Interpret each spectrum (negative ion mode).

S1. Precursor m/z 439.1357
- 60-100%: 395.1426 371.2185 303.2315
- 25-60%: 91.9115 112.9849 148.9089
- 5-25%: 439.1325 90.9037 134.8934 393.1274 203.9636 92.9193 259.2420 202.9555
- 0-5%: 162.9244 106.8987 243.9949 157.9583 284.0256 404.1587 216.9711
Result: Losses from the precursor: CO2 to 395.1426. No confident formula. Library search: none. The spectrum may be mixed. Eluted at 10.0 min. CE 35.

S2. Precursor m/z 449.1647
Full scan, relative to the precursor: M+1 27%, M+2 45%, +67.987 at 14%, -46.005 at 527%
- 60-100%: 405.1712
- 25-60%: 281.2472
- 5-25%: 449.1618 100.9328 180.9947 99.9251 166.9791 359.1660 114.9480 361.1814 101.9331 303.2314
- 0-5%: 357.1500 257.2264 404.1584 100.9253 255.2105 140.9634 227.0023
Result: Losses from the precursor: CO2 to 405.1712. Formula candidates: C23H29O7S-, score 0.30. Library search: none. Eluted at 10.0 min. CE 35.

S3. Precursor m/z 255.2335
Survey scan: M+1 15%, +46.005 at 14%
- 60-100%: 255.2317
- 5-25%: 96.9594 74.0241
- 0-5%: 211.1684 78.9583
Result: The ion is C16H31O2-. Eluted at 10.0 min. CE 35.

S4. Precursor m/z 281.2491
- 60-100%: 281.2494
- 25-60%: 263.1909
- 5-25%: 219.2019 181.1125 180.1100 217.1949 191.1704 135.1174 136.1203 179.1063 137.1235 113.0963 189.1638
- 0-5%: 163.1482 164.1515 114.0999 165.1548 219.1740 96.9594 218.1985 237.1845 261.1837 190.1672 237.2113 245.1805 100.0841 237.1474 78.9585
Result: No confident formula. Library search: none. The spectrum may be mixed. Eluted at 10.1 min. CE 35.

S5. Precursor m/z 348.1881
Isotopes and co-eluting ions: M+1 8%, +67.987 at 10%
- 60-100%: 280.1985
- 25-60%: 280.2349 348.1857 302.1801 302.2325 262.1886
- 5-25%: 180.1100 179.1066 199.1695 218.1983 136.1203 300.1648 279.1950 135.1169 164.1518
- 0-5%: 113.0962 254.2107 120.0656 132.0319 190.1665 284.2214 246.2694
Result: Losses from the precursor: CH2O2 to 302.1801. No confident formula. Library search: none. Eluted at 10.1 min. CE 35.

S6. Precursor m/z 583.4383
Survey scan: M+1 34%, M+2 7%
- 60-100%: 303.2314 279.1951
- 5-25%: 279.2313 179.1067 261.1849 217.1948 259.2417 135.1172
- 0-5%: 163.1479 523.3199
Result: Best ion formula, uncertain: C37H59O5-. (p = 0.58). Eluted at 10.1 min. CE 35.
Annotated peaks: m/z 303.2314 C20H31O2-; m/z 279.2313 C18H31O2-; m/z 279.1951 C17H27O3-; m/z 261.1849 C17H25O2-; m/z 259.2417 C19H31-; m/z 217.1948 C16H25-; m/z 179.1067 C11H15O2-; m/z 135.1172 C10H15-

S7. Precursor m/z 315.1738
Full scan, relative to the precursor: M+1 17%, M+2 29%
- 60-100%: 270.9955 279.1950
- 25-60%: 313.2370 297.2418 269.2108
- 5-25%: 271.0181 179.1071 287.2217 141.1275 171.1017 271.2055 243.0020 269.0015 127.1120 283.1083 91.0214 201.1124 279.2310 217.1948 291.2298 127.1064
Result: The ion is C17H28ClO3-. This ion alone may not settle the call. Eluted at 10.1 min. CE 35.

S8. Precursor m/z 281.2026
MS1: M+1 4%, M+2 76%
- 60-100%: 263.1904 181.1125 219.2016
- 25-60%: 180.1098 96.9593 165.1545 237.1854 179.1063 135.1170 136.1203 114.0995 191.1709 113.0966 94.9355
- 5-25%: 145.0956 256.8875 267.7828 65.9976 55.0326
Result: Losses from the precursor: H2O to 263.1904. No confident formula. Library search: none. Eluted at 10.1 min. CE 35.

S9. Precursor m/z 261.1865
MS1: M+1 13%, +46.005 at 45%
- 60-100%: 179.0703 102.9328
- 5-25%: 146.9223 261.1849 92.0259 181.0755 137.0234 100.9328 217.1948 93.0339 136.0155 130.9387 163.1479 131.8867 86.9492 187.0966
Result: The ion is C17H25O2-. This ion alone may not settle the call. Some main peaks are unassigned, so the spectrum may be mixed. Eluted at 10.1 min. CE 35.

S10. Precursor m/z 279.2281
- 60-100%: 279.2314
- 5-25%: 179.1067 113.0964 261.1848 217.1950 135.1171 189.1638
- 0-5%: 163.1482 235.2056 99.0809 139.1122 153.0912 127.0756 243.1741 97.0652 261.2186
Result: No confident formula. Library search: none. The spectrum may be mixed. Eluted at 10.2 min. CE 35.

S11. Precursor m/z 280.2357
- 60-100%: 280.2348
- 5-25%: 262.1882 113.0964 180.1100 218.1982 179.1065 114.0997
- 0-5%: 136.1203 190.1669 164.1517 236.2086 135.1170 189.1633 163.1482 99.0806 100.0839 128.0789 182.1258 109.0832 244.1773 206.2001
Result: Best ion formula, uncertain: C18H31O2-. The selected precursor is its M+1 isotope peak. The spectrum may be mixed. Eluted at 10.2 min. CE 35.

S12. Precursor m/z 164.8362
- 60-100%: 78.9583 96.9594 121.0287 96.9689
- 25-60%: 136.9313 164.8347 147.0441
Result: Likely inorganic or metal-containing ion. (p = 0.80) The spectrum may be mixed. Eluted at 10.2 min. CE 35.

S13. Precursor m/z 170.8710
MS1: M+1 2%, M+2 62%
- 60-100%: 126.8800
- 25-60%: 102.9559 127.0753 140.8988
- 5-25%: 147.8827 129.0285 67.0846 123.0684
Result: Likely inorganic or metal-containing ion. (p = 0.80). Eluted at 10.2 min. CE 35.

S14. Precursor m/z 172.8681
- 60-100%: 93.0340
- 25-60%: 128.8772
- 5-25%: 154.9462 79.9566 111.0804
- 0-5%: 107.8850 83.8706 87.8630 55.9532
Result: Likely inorganic or metal-containing ion. (p = 0.80) The spectrum may be mixed. Eluted at 10.3 min. CE 35.

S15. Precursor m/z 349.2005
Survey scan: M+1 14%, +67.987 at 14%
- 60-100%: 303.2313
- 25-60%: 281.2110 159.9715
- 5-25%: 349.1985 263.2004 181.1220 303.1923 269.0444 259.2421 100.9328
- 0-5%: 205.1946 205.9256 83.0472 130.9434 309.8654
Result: The ion is C18H30NaO5-. This ion alone may not settle the call. Some main peaks are unassigned, so the spectrum may be mixed. Eluted at 10.3 min. CE 35.

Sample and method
Organism or sample type: Homo sapiens
Mass spectrometer: Thermo Fusion Tribrid Orbitrap
Preparation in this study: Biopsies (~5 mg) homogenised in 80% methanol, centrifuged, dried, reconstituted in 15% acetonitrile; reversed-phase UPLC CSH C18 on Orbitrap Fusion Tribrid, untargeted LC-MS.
Treatment: none (non-IBD control)
Material: colon biopsy
Clinical group: non-IBD control
Sample: sample source: Biopsy; factor: Control
Study: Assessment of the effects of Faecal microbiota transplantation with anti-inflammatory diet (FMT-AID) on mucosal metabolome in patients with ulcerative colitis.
